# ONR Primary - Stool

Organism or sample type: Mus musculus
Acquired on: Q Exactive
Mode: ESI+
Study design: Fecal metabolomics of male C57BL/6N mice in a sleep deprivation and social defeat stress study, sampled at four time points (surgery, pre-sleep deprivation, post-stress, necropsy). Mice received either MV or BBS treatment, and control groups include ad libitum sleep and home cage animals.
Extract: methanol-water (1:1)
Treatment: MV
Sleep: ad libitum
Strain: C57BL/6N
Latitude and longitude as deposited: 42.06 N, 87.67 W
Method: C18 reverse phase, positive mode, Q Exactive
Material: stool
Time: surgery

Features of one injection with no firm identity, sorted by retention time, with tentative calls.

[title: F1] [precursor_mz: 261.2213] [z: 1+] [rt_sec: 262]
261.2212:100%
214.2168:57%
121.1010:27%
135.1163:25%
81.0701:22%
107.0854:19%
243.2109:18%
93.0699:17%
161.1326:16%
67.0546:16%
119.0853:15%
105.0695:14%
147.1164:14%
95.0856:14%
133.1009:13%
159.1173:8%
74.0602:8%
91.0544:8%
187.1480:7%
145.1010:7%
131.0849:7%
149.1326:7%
The ion is C18H29O+.
Annotated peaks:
67.0546 C5H7+
81.0701 C6H9+
91.0544 C7H7+
93.0699 C7H9+
95.0856 C7H11+
105.0695 C8H9+
107.0854 C8H11+
119.0853 C9H11+
121.1010 C9H13+
131.0849 C10H11+
133.1009 C10H13+
135.1163 C10H15+
145.1010 C11H13+
147.1164 C11H15+
149.1326 C11H17+
159.1173 C12H15+
161.1326 C12H17+
187.1480 C14H19+ (C4H10O lost)
243.2109 C18H27+ (H2O lost)
261.2212 C18H29O+ (precursor)

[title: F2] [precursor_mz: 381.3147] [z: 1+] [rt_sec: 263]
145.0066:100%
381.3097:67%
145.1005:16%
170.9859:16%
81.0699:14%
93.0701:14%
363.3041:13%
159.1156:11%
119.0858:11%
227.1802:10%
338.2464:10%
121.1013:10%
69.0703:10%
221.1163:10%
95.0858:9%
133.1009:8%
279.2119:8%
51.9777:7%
Neutral losses: H2O to 363.3041. Small ions: 133.1009 C10H13+, 121.1013 C9H13+, 119.0858 C9H11+, 95.0858 C7H11+, 93.0701 C7H9+, 81.0699 C6H9+, 69.0703 C5H9+.

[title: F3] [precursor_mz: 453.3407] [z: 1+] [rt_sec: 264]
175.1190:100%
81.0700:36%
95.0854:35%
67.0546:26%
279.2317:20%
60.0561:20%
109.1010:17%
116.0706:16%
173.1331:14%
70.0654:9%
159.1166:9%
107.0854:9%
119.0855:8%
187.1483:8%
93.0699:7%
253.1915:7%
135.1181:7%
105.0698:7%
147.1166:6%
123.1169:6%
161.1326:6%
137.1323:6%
Small ions: 173.1331 C13H17+, 161.1326 C12H17+, 159.1166 C12H15+, 147.1166 C11H15+, 137.1323 C10H17+, 123.1169 C9H15+, 119.0855 C9H11+, 116.0706 C5H10NO2+, 109.1010 C8H13+, 107.0854 C8H11+, 105.0698 C8H9+, 95.0854 C7H11+, 93.0699 C7H9+, 81.0700 C6H9+, 70.0654 C4H8N+, 67.0546 C5H7+.

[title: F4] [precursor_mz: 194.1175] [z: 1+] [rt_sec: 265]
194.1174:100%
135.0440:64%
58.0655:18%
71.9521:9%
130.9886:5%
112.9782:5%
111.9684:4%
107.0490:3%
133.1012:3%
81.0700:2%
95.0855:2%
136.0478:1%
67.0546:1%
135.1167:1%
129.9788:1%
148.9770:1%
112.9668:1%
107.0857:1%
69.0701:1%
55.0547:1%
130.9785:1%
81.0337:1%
Likely formula C11H16NO2 ([M]+, ion C11H16NO2+).
Annotated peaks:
58.0655 C3H8N+
107.0490 C7H7O+ (C4H9NO lost)
133.1012 C10H13+ (CH3NO2 lost)
135.0440 C8H7O2+ (C3H9N lost)
194.1174 C11H16NO2+ (precursor)
Candidates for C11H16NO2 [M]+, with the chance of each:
(4-carboxyphenyl)methyl-trimethylazanium, C[N+](C)(C)Cc1ccc(C(=O)O)cc1, p=0.48
(3-carboxyphenyl)methyl-trimethylazanium, C[N+](C)(C)Cc1cccc(C(=O)O)c1, p=0.03
something else, p=0.49

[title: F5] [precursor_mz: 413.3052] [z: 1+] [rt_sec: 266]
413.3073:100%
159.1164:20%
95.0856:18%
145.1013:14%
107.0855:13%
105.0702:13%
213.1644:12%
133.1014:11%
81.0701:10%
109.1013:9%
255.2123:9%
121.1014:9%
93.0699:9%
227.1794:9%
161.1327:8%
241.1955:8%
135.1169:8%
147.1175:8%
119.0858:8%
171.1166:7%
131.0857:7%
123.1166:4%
Small ions: 171.1166 C13H15+, 161.1327 C12H17+, 159.1164 C12H15+, 145.1013 C11H13+, 135.1169 C10H15+, 133.1014 C10H13+, 131.0857 C10H11+, 123.1166 C9H15+, 121.1014 C9H13+, 119.0858 C9H11+, 109.1013 C8H13+, 107.0855 C8H11+, 105.0702 C8H9+, 95.0856 C7H11+, 93.0699 C7H9+, 81.0701 C6H9+.

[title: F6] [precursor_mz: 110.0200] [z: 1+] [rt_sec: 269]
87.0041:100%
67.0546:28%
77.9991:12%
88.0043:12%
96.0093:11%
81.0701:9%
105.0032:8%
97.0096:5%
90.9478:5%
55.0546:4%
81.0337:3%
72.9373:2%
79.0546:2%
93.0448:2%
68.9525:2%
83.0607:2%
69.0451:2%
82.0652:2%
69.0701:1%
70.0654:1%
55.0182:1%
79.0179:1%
No confident match or formula.

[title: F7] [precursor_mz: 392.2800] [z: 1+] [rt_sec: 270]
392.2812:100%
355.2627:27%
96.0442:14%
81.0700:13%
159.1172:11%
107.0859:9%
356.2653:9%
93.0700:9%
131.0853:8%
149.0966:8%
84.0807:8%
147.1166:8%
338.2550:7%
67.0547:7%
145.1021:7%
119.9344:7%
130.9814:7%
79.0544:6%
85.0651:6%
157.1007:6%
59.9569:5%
The ion is C23H38NO4+.
Annotated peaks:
67.0547 C5H7+
79.0544 C6H7+
81.0700 C6H9+
84.0807 C5H10N+
85.0651 C5H9O+
93.0700 C7H9+
96.0442 C5H6NO+
107.0859 C8H11+
131.0853 C10H11+
145.1021 C11H13+
147.1166 C11H15+
149.0966 C10H13O+
157.1007 C12H13+
159.1172 C12H15+
392.2812 C23H38NO4+ (precursor)
Candidates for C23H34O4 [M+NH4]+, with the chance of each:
Digitoxigenin, CC12CCC(O)CC1CCC1C2CCC2(C)C(C3=CC(=O)OC3)CCC12O, p=0.09
21-acetoxypregnenolone, CC(=O)OCC(=O)C1CCC2C3CC=C4CC(O)CCC4(C)C3CCC12C, p=0.03
something else, p=0.88

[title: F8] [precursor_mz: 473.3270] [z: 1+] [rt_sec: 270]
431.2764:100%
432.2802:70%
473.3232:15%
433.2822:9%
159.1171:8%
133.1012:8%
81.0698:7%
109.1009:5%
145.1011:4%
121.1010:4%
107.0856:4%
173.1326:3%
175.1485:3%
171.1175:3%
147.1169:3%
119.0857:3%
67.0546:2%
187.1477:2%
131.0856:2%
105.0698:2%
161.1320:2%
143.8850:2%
Ion formula probably C29H45O5+. A better scan would help confirm this.

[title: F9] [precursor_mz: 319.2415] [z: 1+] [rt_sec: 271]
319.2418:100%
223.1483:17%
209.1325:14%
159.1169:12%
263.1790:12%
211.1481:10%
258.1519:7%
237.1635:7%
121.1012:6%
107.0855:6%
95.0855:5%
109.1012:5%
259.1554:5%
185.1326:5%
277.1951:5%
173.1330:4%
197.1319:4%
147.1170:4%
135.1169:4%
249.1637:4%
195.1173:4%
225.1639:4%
Ion formula probably C24H31+.
Annotated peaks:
95.0855 C7H11+
107.0855 C8H11+
109.1012 C8H13+
121.1012 C9H13+
135.1169 C10H15+
147.1170 C11H15+
159.1169 C12H15+
173.1330 C13H17+
185.1326 C14H17+
195.1173 C15H15+
197.1319 C15H17+
209.1325 C16H17+
211.1481 C16H19+
223.1483 C17H19+ (C7H12 lost)
225.1639 C17H21+ (C7H10 lost)
237.1635 C18H21+ (C6H10 lost)
249.1637 C19H21+ (C5H10 lost)
263.1790 C20H23+ (C4H8 lost)
277.1951 C21H25+ (C3H6 lost)
319.2418 C24H31+ (precursor)

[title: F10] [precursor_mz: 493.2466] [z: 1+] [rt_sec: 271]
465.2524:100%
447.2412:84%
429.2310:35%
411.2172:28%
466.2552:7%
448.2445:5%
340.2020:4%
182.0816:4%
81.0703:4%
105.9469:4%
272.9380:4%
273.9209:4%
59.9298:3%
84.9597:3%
Neutral losses: CO to 465.2524, CH2O2 to 447.2412, CH2O2 + H2O to 429.2310.

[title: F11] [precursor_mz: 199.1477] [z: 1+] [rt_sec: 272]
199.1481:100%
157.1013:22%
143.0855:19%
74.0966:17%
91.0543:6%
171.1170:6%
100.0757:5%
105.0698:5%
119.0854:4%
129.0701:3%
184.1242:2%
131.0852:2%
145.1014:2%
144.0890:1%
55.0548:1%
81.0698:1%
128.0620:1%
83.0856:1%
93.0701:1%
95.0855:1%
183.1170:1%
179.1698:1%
Ion formula probably C15H19+.
Annotated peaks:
55.0548 C4H7+
81.0698 C6H9+
83.0856 C6H11+
91.0543 C7H7+
93.0701 C7H9+
95.0855 C7H11+
105.0698 C8H9+ (C7H10 lost)
119.0854 C9H11+ (C6H8 lost)
129.0701 C10H9+ (C5H10 lost)
131.0852 C10H11+ (C5H8 lost)
143.0855 C11H11+ (C4H8 lost)
145.1014 C11H13+ (C4H6 lost)
157.1013 C12H13+ (C3H6 lost)
171.1170 C13H15+ (C2H4 lost)
183.1170 C14H15+ (CH4 lost)
184.1242 C14H16+•
199.1481 C15H19+ (precursor)

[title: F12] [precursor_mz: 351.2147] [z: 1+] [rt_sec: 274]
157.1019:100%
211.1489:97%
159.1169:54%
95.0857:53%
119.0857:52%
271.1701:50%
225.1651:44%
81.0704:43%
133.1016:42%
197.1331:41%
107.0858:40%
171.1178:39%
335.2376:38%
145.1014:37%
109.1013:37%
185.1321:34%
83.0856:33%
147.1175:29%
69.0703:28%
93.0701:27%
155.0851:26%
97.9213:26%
Ion formula probably C20H31O5+.
Annotated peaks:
69.0703 C5H9+
81.0704 C6H9+
83.0856 C6H11+
93.0701 C7H9+
95.0857 C7H11+
107.0858 C8H11+
109.1013 C8H13+
119.0857 C9H11+
133.1016 C10H13+
145.1014 C11H13+
147.1175 C11H15+
155.0851 C12H11+
157.1019 C12H13+
159.1169 C12H15+
185.1321 C14H17+
271.1701 C18H23O2+ (C2H8O3 lost)

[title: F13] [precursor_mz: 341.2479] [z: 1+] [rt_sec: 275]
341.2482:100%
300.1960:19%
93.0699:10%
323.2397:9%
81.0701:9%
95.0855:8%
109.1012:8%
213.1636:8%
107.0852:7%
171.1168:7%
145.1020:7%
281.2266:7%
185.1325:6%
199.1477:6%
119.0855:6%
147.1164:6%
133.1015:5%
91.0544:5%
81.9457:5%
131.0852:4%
Ion formula probably C23H33O2+.
Annotated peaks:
81.0701 C6H9+
91.0544 C7H7+
93.0699 C7H9+
95.0855 C7H11+
107.0852 C8H11+
109.1012 C8H13+
119.0855 C9H11+
131.0852 C10H11+
133.1015 C10H13+
145.1020 C11H13+
147.1164 C11H15+
171.1168 C13H15+
185.1325 C14H17+
199.1477 C15H19+
213.1636 C16H21+
281.2266 C21H29+ (C2H4O2 lost)
341.2482 C23H33O2+ (precursor)
Candidates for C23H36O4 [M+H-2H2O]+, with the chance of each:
Nor-3k, 7a-COOH, CC(CC(=O)O)C1CCC2C3C(O)CC4CC(=O)CCC4(C)C3CCC12C, p=0.27
CC(CC(=O)O)C1CCC2C3CC(O)C4CC(=O)CCC4(C)C3CCC12C, p=0.11
CC(=O)C1C(CC(=O)O)CC2C3CCC4CC(O)CCC4(C)C3CCC21C, p=0.03
CC(CC(=O)O)C1CCC2C3CCC4CC(=O)CCC4(C)C3CC(O)C12C (in silico), p=0.03
something else, p=0.56

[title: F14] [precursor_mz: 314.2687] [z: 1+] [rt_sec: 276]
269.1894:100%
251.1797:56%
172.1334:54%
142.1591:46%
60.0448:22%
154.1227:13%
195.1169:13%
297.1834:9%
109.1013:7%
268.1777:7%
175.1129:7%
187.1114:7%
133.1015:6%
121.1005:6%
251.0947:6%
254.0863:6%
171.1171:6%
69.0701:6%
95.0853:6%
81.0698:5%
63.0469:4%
The ion is C18H36NO3+. A better scan would help confirm this. Much of the strong signal is not assigned to this ion.

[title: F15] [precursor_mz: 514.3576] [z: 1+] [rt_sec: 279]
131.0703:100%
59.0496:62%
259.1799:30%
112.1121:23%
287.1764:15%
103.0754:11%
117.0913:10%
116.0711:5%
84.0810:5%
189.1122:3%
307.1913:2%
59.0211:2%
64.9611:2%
Ion formula probably C24H52NO10+.
Annotated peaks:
59.0496 C3H7O+
103.0754 C5H11O2+
117.0913 C6H13O2+
131.0703 C6H11O3+

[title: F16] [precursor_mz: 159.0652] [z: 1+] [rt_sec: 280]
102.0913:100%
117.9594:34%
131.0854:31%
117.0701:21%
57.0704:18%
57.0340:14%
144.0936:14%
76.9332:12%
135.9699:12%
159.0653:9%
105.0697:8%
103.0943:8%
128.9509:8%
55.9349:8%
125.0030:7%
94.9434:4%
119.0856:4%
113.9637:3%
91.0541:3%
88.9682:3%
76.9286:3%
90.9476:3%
Ion formula probably C7H11O4+. A better scan would help confirm this.

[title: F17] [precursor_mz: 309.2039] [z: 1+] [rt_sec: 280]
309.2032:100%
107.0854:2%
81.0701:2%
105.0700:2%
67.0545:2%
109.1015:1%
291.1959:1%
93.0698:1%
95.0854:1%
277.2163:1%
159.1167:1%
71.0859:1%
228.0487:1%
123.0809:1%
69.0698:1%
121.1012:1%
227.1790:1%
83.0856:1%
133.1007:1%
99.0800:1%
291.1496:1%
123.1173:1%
Ion formula probably C16H30NaO4+. A better scan would help confirm this.
Annotated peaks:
67.0545 C5H7+
69.0698 C5H9+
71.0859 C5H11+
81.0701 C6H9+
83.0856 C6H11+
93.0698 C7H9+
95.0854 C7H11+
99.0800 C6H11O+
105.0700 C8H9+
107.0854 C8H11+
109.1015 C8H13+
121.1012 C9H13+
123.0809 C8H11O+
123.1173 C9H15+
133.1007 C10H13+
159.1167 C12H15+
309.2032 C16H30NaO4+ (precursor)

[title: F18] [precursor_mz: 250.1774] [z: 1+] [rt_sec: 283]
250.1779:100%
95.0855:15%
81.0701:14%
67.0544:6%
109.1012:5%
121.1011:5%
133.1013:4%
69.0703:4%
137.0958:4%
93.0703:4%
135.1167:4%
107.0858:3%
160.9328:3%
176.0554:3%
Likely formula C13H25NO2 ([M+Na]+, ion C13H25NNaO2+). Another ion of the same compound would help confirm this.
Annotated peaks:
67.0544 C5H7+
69.0703 C5H9+
81.0701 C6H9+
93.0703 C7H9+
95.0855 C7H11+
107.0858 C8H11+
109.1012 C8H13+
121.1011 C9H13+
133.1013 C10H13+
135.1167 C10H15+
137.0958 C9H13O+
250.1779 C13H25NNaO2+ (precursor)

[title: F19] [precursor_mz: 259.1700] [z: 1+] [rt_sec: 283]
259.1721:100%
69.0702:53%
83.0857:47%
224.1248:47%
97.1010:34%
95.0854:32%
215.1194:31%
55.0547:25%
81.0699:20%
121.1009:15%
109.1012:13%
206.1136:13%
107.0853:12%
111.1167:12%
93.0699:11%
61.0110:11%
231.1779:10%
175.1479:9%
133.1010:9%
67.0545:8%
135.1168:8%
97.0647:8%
Small ions: 135.1168 C10H15+, 133.1010 C10H13+, 121.1009 C9H13+, 111.1167 C8H15+, 109.1012 C8H13+, 107.0853 C8H11+, 97.1010 C7H13+, 97.0647 C6H9O+, 95.0854 C7H11+, 93.0699 C7H9+, 83.0857 C6H11+, 81.0699 C6H9+, 69.0702 C5H9+, 67.0545 C5H7+, 55.0547 C4H7+.

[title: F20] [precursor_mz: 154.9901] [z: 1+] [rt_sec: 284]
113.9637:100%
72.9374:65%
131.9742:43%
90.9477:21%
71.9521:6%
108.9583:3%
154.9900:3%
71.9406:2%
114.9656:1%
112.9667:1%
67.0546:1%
Likely inorganic or metal-containing ion.

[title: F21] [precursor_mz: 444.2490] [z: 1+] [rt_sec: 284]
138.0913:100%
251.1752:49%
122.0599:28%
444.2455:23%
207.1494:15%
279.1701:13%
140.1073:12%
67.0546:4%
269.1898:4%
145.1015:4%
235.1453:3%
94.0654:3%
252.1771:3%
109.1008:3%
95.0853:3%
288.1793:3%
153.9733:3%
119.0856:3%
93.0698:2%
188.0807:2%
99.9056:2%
Formula candidates: C24H34N3O5+ (83% of fragment height). If right, neutral C24H33N3O5, [M+H]+. Under C24H34N3O5+: fragment formulas: 279.1701 C15H23N2O3+, 251.1752 C14H23N2O2+, 207.1494 C12H19N2O+, 140.1073 C8H14NO+, 138.0913 C8H12NO+, 122.0599 C7H8NO+.

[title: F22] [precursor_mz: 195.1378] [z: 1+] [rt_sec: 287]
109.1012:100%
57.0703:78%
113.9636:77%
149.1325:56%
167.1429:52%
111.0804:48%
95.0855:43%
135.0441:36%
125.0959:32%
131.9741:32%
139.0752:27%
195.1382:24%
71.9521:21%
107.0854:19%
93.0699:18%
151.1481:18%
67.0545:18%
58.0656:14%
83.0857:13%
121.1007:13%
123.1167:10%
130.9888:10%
Likely formula C12H18O2 ([M+H]+, ion C12H19O2+).
Annotated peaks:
57.0703 C4H9+
67.0545 C5H7+
83.0857 C6H11+
93.0699 C7H9+
95.0855 C7H11+
107.0854 C8H11+ (C4H8O2 lost)
109.1012 C8H13+ (C4H6O2 lost)
111.0804 C7H11O+ (C5H8O lost)
121.1007 C9H13+ (C3H6O2 lost)
123.1167 C9H15+ (C3H4O2 lost)
125.0959 C8H13O+ (C4H6O lost)
139.0752 C8H11O2+ (C4H8 lost)
149.1325 C11H17+ (CH2O2 lost)
151.1481 C11H19+ (CO2 lost)
167.1429 C11H19O+ (CO lost)
195.1382 C12H19O2+ (precursor)
